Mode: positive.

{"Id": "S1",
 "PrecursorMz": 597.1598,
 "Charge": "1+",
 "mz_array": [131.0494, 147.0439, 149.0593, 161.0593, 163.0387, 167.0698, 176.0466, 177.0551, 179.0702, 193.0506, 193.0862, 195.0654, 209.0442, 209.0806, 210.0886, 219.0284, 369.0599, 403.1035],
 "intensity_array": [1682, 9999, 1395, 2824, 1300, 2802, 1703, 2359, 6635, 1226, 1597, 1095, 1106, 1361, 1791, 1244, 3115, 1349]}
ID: Best ion formula, uncertain: C30H29O13+. (p = 0.55). Eluted at 234 s.
Fragment ions: 131.0494 C9H7O+ | 147.0439 C9H7O2+ | 149.0593 C9H9O2+ | 161.0593 C10H9O2+ | 163.0387 C9H7O3+ | 167.0698 C9H11O3+ | 176.0466 C10H8O3+• | 177.0551 C10H9O3+ | 179.0702 C10H11O3+ | 193.0506 C10H9O4+ | 193.0862 C11H13O3+ | 195.0654 C10H11O4+ | 209.0442 C10H9O5+ | 209.0806 C11H13O4+ | 210.0886 C11H14O4+• | 219.0284 C11H7O5+ | 403.1035 C20H19O9+ loss of C10H10O4

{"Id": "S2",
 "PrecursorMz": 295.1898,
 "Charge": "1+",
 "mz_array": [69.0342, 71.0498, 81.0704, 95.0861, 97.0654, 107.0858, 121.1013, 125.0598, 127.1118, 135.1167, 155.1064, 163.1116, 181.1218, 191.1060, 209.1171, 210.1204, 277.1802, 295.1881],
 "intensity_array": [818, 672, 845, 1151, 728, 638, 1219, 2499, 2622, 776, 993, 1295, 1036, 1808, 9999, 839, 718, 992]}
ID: C17H27O4+; most likely C17H26O4 as [M+H]+. No structure assigned. (p = 0.85). Eluted at 236 s.
Fragment ions: 69.0342 C4H5O+ | 71.0498 C4H7O+ | 81.0704 C6H9+ | 95.0861 C7H11+ | 97.0654 C6H9O+ loss of C11H18O3 | 107.0858 C8H11+ loss of C9H16O4 | 121.1013 C9H13+ loss of C8H14O4 | 125.0598 C7H9O2+ loss of C10H18O2 | 127.1118 C8H15O+ loss of C9H12O3 | 135.1167 C10H15+ loss of C7H12O4 | 155.1064 C9H15O2+ loss of C8H12O2 | 163.1116 C11H15O+ loss of C6H12O3 | 181.1218 C11H17O2+ loss of C6H10O2 | 209.1171 C12H17O3+ loss of C5H10O | 277.1802 C17H25O3+ loss of H2O | 295.1881 C17H27O4+ precursor

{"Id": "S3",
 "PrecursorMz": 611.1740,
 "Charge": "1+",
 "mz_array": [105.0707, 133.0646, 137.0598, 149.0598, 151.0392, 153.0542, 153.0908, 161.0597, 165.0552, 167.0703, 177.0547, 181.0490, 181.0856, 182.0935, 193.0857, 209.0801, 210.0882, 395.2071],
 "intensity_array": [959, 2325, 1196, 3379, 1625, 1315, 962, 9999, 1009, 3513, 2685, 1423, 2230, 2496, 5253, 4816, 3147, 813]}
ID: Fragments with one fitting formula: 133.0646 C9H9O+. No confident formula. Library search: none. Eluted at 254 s.

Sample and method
Mass spectrometer: Q Exactive
Run type: blank
Method: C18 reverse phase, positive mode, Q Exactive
Data set: ONR Primary - Stool and Plasma
